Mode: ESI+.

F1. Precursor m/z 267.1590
- 69.071 | 25 (C5H9+)
- 81.071 | 17 (C6H9+)
- 83.086 | 20 (C6H11+)
- 85.065 | 13 (C5H9O+)
- 95.086 | 29 (C7H11+)
- 97.065 | 14 (C6H9O+)
- 98.985 | 100
- 107.086 | 20 (C8H11+)
- 109.065 | 27 (C7H9O+)
- 109.102 | 42 (C8H13+)
- 111.081 | 13 (C7H11O+)
- 113.060 | 18 (C6H9O2+)
- 119.086 | 12 (C9H11+)
- 121.101 | 27
- 123.081 | 57
- 123.117 | 19
- 135.117 | 13
- 137.096 | 15
- 163.112 | 15 (C11H15O+)
- 169.086 | 21 (C9H13O3+ (C6H10O lost))
- 209.117 | 29 (C12H17O3+ (C3H6O lost))
- 267.159 | 16 (C15H23O4+ (precursor))
-> The ion is C15H23O4+. Confidence 0.99. Elutes at 693 s.

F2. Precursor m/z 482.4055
- 57.071 | 6 (C4H9+)
- 69.071 | 3
- 71.086 | 6 (C5H11+)
- 85.102 | 3
- 87.045 | 2
- 89.060 | 100
- 90.064 | 3
- 95.086 | 3
- 97.065 | 2
- 107.071 | 3
- 109.102 | 5 (C8H13+)
- 123.081 | 4
- 123.117 | 3
- 133.086 | 59
- 134.089 | 2
- 177.112 | 16
- 195.123 | 4 (C8H19O5+)
- 239.148 | 3
- 283.175 | 49 (C12H27O7+)
- 284.179 | 4
- 465.378 | 2
-> Likely formula C25H52O7 ([M+NH4]+, ion C25H56NO7+). Confidence 0.85. Elutes at 696 s.
Candidates for C25H52O7 [M+NH4]+, with the chance of each: 13% CCCCCCCCCCCCCOCCOCCOCCOCCOCCOCCO | 7% CCCCCCCCCCCC(C)OCCOCCOCCOCCOCCOCCO (in silico) | 80% something else

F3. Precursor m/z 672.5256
- 57.071 | 5 (C4H9+)
- 59.050 | 4
- 69.071 | 8 (C5H9+)
- 81.071 | 5 (C6H9+)
- 83.086 | 6 (C6H11+)
- 87.045 | 8 (C4H7O2+)
- 89.060 | 100 (C4H9O2+)
- 95.086 | 9 (C7H11+)
- 97.065 | 8 (C6H9O+)
- 99.045 | 5 (C5H7O2+)
- 107.071 | 6 (C4H11O3+)
- 107.086 | 5 (C8H11+)
- 109.065 | 4
- 109.102 | 12 (C8H13+)
- 121.101 | 6
- 123.081 | 12
- 123.117 | 7
- 133.086 | 65 (C6H13O3+)
- 137.096 | 4
- 149.133 | 4 (C11H17+)
- 177.112 | 19 (C8H17O4+)
- 459.280 | 19 (C20H43O11+)
-> Likely formula C34H70O11 ([M+NH4]+, ion C34H74NO11+). Confidence 0.85. Elutes at 697 s.
Candidates for C34H70O11 [M+NH4]+, with the chance of each: 28% CCCCCCCCCCCCCCOCCOCCOCCOCCOCCOCCOCCOCCOCCOCCO | 5% CCCCCCCCCCCCC(C)OCCOCCOCCOCCOCCOCCOCCOCCOCCOCCO (in silico) | 67% something else

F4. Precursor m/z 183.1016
- 67.055 | 10 (C5H7+)
- 81.071 | 14 (C6H9+)
- 95.086 | 41 (C7H11+ (C3H4O3 lost))
- 107.086 | 8 (C8H11+ (C2H4O3 lost))
- 109.101 | 14 (C8H13+ (C2H2O3 lost))
- 113.060 | 13 (C6H9O2+ (C4H6O lost))
- 113.964 | 24
- 118.968 | 18
- 119.086 | 10 (C9H11+ (CH2O2 + H2O lost))
- 121.101 | 8
- 123.081 | 100
- 123.117 | 12
- 124.084 | 10
- 125.060 | 8 (C7H9O2+ (C3H6O lost))
- 125.096 | 11
- 131.974 | 19
- 137.096 | 22
- 141.983 | 8
- 142.123 | 9
- 159.969 | 10
- 165.091 | 9 (C10H13O2+ (H2O lost))
- 183.101 | 11 (C10H15O3+ (precursor))
-> Likely formula C10H14O3 ([M+H]+, ion C10H15O3+). Confidence 0.84. Elutes at 698 s.

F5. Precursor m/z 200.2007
- 57.071 | 7 (C4H9+)
- 67.055 | 6 (C5H7+)
- 69.071 | 3 (C5H9+)
- 71.050 | 2 (C4H7O+)
- 71.086 | 2 (C5H11+)
- 74.061 | 3 (C3H8NO+)
- 74.097 | 2 (C4H12N+)
- 81.071 | 10 (C6H9+)
- 83.086 | 2 (C6H11+)
- 85.065 | 4 (C5H9O+)
- 88.076 | 13 (C4H10NO+)
- 95.086 | 11 (C7H11+)
- 97.065 | 3 (C6H9O+)
- 102.092 | 8 (C5H12NO+ (C7H14 lost))
- 116.107 | 3 (C6H14NO+ (C6H12 lost))
- 123.081 | 2
- 147.116 | 3
- 158.154 | 6 (C9H20NO+ (C3H6 lost))
- 159.117 | 4
- 159.158 | 2
- 165.127 | 3
- 200.201 | 100 (C12H26NO+ (precursor))
-> Likely formula C12H25NO ([M+H]+, ion C12H26NO+). Confidence 0.78. Elutes at 699 s.

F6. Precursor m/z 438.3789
- 57.071 | 15 (C4H9+)
- 69.071 | 12 (C5H9+)
- 71.086 | 13 (C5H11+)
- 81.071 | 5 (C6H9+)
- 83.086 | 8 (C6H11+)
- 85.102 | 7 (C6H13+)
- 89.060 | 100
- 95.086 | 11 (C7H11+)
- 97.065 | 6 (C6H9O+)
- 97.102 | 5 (C7H13+)
- 107.071 | 5 (C4H11O3+)
- 107.086 | 5 (C8H11+)
- 109.101 | 15 (C8H13+)
- 121.101 | 6
- 123.081 | 10
- 123.117 | 9
- 133.086 | 62
- 137.096 | 5
- 151.096 | 6 (C6H15O4+)
- 177.112 | 11
- 239.149 | 60 (C10H23O6+)
- 421.351 | 6 (C23H49O6+ (NH3 lost))
-> Likely formula C23H48O6 ([M+NH4]+, ion C23H52NO6+). Confidence 0.85. Elutes at 700 s.
Candidates for C23H48O6 [M+NH4]+, with the chance of each: 13% 2-[2-[2-[2-(2-tridecoxyethoxy)ethoxy]ethoxy]ethoxy]ethanol, CCCCCCCCCCCCCOCCOCCOCCOCCOCCO | 8% CCCCCCCCCCCC(C)OCCOCCOCCOCCOCCO (in silico) | 3% CCCCCCCC(CCCCC)OCCOCCOCCOCCOCCO | 76% something else

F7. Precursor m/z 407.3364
- 57.071 | 32 (C4H9+)
- 69.071 | 40 (C5H9+)
- 71.086 | 29 (C5H11+)
- 81.071 | 21 (C6H9+)
- 83.086 | 24 (C6H11+)
- 85.102 | 16 (C6H13+)
- 89.060 | 100
- 95.086 | 37 (C7H11+)
- 97.065 | 20 (C6H9O+)
- 97.102 | 16 (C7H13+)
- 107.086 | 19 (C8H11+)
- 109.102 | 55 (C8H13+)
- 113.060 | 17 (C6H9O2+)
- 121.101 | 19
- 123.081 | 35
- 123.117 | 35
- 133.086 | 47
- 137.096 | 13
- 137.133 | 15 (C10H17+)
- 195.123 | 17 (C8H19O5+)
- 212.118 | 30
- 213.122 | 17
-> Best ion formula, uncertain: C22H47O6+. Confidence 0.58. Elutes at 701 s.
Candidates for C22H46O6 [M+H]+, with the chance of each: 21% Laureth-5, CCCCCCCCCCCCOCCOCCOCCOCCOCCO | 7% CCCCCCCCCCCCC(O)COCCOCCOCCOCCO | 72% something else

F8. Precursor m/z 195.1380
- 67.055 | 19 (C5H7+)
- 89.060 | 67
- 93.070 | 20 (C7H9+)
- 95.050 | 79 (C6H7O+)
- 107.086 | 29 (C8H11+ (C4H8O2 lost))
- 109.101 | 29 (C8H13+ (C4H6O2 lost))
- 111.081 | 29 (C7H11O+ (C5H8O lost))
- 113.964 | 40
- 119.086 | 19 (C9H11+ (C3H8O2 lost))
- 121.101 | 37
- 123.081 | 18
- 131.974 | 29
- 135.080 | 25 (C9H11O+ (C3H8O lost))
- 135.117 | 27
- 137.096 | 86
- 139.112 | 24 (C9H15O+ (C3H4O lost))
- 149.060 | 21
- 153.091 | 45 (C9H13O2+ (C3H6 lost))
- 159.117 | 19 (C12H15+ (2 H2O lost))
- 167.070 | 100
- 177.127 | 20 (C12H17O+ (H2O lost))
- 195.138 | 33 (C12H19O2+ (precursor))
-> Likely formula C12H18O2 ([M+H]+, ion C12H19O2+). Confidence 0.82. Elutes at 703 s.

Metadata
Acquired on: Q Exactive
Method: Pos mode, MS2
Run type: blank
Dataset: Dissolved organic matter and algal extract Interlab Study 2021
